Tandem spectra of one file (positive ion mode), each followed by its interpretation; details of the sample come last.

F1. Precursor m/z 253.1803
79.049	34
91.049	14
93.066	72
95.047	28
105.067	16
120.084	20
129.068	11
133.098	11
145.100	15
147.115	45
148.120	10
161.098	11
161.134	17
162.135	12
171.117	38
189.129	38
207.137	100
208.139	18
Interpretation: The ion is C15H25O3+. This scan alone may not settle the call. Much of the strong signal is not assigned to this ion. Elutes at 427 s.

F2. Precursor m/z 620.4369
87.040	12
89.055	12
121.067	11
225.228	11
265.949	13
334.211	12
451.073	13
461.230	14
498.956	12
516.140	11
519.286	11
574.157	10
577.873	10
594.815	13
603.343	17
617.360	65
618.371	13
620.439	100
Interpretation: The ion is C32H62NO10+. This scan alone may not settle the call. Much of the strong signal is not assigned to this ion. Elutes at 404 s.

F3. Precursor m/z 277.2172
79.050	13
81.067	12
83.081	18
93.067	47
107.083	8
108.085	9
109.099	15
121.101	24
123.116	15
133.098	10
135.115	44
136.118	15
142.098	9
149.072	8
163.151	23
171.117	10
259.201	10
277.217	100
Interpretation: The ion is C18H29O2+. Much of the strong signal is not assigned to this ion. Elutes at 410 s.

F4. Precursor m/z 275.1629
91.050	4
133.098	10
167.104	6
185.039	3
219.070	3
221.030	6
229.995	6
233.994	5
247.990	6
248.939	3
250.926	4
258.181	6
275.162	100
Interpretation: Tentative composition C15H24NaO3+. Another ion of the same compound would help confirm this. Elutes at 425 s.

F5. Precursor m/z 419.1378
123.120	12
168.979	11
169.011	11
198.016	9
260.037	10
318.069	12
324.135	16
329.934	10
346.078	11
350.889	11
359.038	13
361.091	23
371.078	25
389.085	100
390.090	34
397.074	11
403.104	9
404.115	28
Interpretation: C21H23O9+; most likely C21H22O9 as [M+H]+. No structure assigned. This scan alone may not settle the call. Elutes at 380 s.
Assigned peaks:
169.011 C7H5O5+
361.091 C18H17O8+ (loss of C3H6O)
371.078 C19H15O8+ (loss of C2H8O)
389.085 C19H17O9+ (loss of C2H6)
403.104 C20H19O9+ (loss of CH4)

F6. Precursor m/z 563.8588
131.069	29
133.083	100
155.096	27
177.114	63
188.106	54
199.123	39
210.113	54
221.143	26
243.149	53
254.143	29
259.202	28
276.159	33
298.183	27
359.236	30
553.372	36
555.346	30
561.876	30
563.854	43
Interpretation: Unknown. Elutes at 413 s.

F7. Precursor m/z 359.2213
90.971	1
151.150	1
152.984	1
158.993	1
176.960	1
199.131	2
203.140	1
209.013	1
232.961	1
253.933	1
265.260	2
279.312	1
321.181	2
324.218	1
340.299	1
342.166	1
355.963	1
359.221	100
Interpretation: Tentative composition C22H31O4+. Elutes at 432 s.

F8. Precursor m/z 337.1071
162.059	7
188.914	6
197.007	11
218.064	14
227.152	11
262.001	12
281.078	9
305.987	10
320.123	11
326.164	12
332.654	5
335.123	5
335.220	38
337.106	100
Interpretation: Tentative composition C18H18NaO5+. Another ion of the same compound would help confirm this. Elutes at 384 s.

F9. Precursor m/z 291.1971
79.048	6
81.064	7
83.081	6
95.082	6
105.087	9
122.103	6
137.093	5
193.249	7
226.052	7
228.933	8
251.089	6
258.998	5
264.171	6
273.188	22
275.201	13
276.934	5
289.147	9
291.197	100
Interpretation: Tentative composition C18H27O3+. This scan alone may not settle the call. Elutes at 390 s.

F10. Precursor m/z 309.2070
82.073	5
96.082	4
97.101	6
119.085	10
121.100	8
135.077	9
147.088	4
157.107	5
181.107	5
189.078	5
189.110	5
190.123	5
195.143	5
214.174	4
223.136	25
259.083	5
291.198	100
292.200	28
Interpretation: The ion is C18H29O4+. This scan alone may not settle the call. Elutes at 388 s.

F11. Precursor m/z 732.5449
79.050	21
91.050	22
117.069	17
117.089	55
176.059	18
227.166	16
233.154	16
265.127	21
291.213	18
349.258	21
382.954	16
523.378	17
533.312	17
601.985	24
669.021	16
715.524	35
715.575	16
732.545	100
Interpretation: Tentative composition C36H78NO13+. Another ion of the same compound would help confirm this. Elutes at 406 s.

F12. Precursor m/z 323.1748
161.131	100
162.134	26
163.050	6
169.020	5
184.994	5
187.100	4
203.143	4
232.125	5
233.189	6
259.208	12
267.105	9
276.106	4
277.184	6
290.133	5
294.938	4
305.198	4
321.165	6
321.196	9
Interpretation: C20H23N2O2+; most likely C20H22N2O2 as [M+H]+. No structure assigned. This scan alone may not settle the call. Elutes at 401 s.
Assigned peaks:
161.131 C12H17+
163.050 C8H7N2O2+
203.143 C14H19O+

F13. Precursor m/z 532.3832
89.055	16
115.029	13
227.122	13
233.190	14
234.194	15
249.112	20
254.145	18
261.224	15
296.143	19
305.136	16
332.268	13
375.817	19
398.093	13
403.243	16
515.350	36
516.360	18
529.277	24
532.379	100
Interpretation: Tentative composition C28H54NO8+. This scan alone may not settle the call. Much of the strong signal is not assigned to this ion. Elutes at 421 s.

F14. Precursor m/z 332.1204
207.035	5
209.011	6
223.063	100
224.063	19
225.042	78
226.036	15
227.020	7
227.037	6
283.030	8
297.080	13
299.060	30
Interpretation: Reads as siloxane background ion. Elutes at 396 s.

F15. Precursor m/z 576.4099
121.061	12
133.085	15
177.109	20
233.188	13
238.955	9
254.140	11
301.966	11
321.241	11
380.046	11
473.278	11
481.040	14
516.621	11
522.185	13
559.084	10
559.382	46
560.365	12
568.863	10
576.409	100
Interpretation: The ion is C30H58NO9+. This scan alone may not settle the call. Elutes at 419 s.

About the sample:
Species: Citrus sinensis
Instrument: maXis 4G
Study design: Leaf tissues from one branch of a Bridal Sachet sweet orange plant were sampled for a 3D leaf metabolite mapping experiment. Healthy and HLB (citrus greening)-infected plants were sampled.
Extract: ethanol (100%)
Material: leaf
Data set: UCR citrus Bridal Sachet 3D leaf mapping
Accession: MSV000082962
